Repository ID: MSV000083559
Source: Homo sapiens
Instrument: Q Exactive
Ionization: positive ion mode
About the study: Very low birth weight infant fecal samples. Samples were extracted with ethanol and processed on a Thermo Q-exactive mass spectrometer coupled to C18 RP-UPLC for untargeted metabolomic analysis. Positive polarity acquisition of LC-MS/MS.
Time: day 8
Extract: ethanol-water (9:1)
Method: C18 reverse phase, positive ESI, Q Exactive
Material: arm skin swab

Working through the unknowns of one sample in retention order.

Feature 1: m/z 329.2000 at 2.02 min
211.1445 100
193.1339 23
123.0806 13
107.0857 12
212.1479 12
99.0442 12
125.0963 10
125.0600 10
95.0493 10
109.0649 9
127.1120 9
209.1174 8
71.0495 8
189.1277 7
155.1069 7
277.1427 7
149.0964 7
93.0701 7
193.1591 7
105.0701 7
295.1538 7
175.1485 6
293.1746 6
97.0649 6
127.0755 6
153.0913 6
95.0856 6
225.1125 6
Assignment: Formula candidates: C15H29N4O2S+, score 0.09. Low-mass fragments fit 107.0857 C8H11+, 105.0701 C8H9+, 95.0856 C7H11+, 93.0701 C7H9+.

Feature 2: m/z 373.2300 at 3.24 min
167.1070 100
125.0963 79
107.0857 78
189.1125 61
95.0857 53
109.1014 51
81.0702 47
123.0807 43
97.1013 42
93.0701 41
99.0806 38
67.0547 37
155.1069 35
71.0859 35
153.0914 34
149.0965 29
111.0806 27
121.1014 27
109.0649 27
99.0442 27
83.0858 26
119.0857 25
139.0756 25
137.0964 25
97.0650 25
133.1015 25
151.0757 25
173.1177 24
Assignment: Low-mass fragments fit 133.1015 C10H13+, 119.0857 C9H11+, 109.1014 C8H13+, 107.0857 C8H11+, 97.1013 C7H13+, 95.0857 C7H11+, 93.0701 C7H9+, 83.0858 C6H11+, 81.0702 C6H9+, 71.0859 C5H11+, 67.0547 C5H7+.

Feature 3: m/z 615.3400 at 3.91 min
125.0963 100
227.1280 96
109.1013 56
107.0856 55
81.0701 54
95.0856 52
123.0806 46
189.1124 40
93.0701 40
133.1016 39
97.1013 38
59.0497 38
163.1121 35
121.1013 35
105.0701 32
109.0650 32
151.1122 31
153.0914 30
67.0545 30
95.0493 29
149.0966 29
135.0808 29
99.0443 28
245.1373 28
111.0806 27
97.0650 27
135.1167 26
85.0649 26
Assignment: Formula candidates: C31H51O12+, score 0.13. Low-mass fragments fit 135.1167 C10H15+, 133.1016 C10H13+, 109.1013 C8H13+, 107.0856 C8H11+, 105.0701 C8H9+, 97.1013 C7H13+, 95.0856 C7H11+, 93.0701 C7H9+, 81.0701 C6H9+, 67.0545 C5H7+, 59.0497 C3H7O+.

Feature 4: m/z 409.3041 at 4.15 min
130.0502 100 C5H8NO3+
129.0661 48 C5H9N2O2+
147.0768 37 C5H11N2O3+
84.0447 29 C4H6NO+
209.1154 28
95.0857 19 C7H11+
81.0702 18 C6H9+
125.0964 17
83.0607 16 C4H7N2+
107.0858 15 C8H11+
57.0705 13 C4H9+
109.1015 12 C8H13+
101.0712 10 C4H9N2O+
67.0547 10 C5H7+
71.0860 10 C5H11+
201.1484 9 C11H21O3+
127.1121 8 C8H15O+
99.0807 8 C6H11O+
135.1172 8 C10H15+
89.0601 8
93.0701 8 C7H9+
163.1124 7 C11H15O+
263.2371 7 C18H31O+
119.0858 7 C9H11+
133.1013 7 C10H13+
69.0704 6 C5H9+
121.1015 6
83.0858 6 C6H11+
Assignment: Likely formula C23H40N2O4 ([M+H]+, ion C23H41N2O4+). Likely class: Carboxylic acids and derivatives.

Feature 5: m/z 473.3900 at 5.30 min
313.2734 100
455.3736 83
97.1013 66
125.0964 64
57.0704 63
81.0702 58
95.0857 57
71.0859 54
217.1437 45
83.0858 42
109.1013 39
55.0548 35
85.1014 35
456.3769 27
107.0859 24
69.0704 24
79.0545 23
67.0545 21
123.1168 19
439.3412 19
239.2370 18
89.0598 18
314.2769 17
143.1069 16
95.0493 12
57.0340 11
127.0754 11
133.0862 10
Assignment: Low-mass fragments fit 123.1168 C9H15+, 109.1013 C8H13+, 107.0859 C8H11+, 97.1013 C7H13+, 95.0857 C7H11+, 89.0598 C4H9O2+, 85.1014 C6H13+, 83.0858 C6H11+, 81.0702 C6H9+, 79.0545 C6H7+, 71.0859 C5H11+, 69.0704 C5H9+, 67.0545 C5H7+, 57.0704 C4H9+, 57.0340 C3H5O+, 55.0548 C4H7+.

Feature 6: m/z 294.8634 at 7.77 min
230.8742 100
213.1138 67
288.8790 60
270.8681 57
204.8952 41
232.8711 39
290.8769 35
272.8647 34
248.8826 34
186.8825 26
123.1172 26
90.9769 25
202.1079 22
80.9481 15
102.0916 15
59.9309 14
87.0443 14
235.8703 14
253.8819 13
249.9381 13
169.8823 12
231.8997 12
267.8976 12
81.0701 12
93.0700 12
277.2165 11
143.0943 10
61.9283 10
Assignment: Low-mass fragments fit 93.0700 C7H9+, 87.0443 C4H7O2+, 81.0701 C6H9+.
